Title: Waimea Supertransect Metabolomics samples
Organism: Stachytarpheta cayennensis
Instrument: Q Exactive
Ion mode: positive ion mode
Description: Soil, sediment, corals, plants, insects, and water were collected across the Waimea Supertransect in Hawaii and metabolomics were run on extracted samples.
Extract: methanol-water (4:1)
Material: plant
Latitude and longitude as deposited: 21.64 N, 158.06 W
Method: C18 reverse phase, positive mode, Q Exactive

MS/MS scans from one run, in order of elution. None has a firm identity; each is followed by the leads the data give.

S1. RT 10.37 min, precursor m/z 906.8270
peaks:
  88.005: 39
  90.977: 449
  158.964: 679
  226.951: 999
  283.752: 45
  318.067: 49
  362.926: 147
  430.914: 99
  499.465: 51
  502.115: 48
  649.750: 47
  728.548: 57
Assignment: Likely salt cluster ion: C13H13O26Na14+. A better scan would help confirm this.

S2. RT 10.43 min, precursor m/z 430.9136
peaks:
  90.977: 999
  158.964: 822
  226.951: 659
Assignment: Likely salt cluster ion: C6H6O12Na7+.

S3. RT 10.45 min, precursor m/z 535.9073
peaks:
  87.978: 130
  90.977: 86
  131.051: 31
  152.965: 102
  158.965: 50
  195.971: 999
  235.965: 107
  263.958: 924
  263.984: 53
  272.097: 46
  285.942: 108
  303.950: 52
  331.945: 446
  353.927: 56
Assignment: Likely inorganic or metal-containing ion.

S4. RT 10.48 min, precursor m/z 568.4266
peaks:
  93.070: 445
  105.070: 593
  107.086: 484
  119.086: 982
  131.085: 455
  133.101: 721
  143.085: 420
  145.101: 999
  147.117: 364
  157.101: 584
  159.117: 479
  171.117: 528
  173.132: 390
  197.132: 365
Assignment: Low-mass fragments fit 173.132 C13H17+, 171.117 C13H15+, 159.117 C12H15+, 157.101 C12H13+, 147.117 C11H15+, 145.101 C11H13+, 143.085 C11H11+, 133.101 C10H13+, 131.085 C10H11+, 119.086 C9H11+, 107.086 C8H11+, 105.070 C8H9+, 93.070 C7H9+. Formula candidates: C38H54N3O+ 0.10. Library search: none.

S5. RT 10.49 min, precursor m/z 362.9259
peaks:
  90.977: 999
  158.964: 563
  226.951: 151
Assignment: Likely salt cluster ion: C5H5O10Na6+.

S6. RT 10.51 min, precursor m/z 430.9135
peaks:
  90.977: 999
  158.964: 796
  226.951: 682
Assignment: Likely salt cluster ion: C6H6O12Na7+.

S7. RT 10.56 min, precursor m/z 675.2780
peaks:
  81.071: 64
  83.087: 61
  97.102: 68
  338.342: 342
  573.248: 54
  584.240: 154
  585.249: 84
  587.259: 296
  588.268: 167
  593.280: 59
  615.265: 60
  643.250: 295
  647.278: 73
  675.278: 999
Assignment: Tentative composition C37H40N4NaO7+. A better scan would help confirm this.

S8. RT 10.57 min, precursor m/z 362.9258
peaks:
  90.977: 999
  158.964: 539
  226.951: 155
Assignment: Likely salt cluster ion: C5H5O10Na6+.
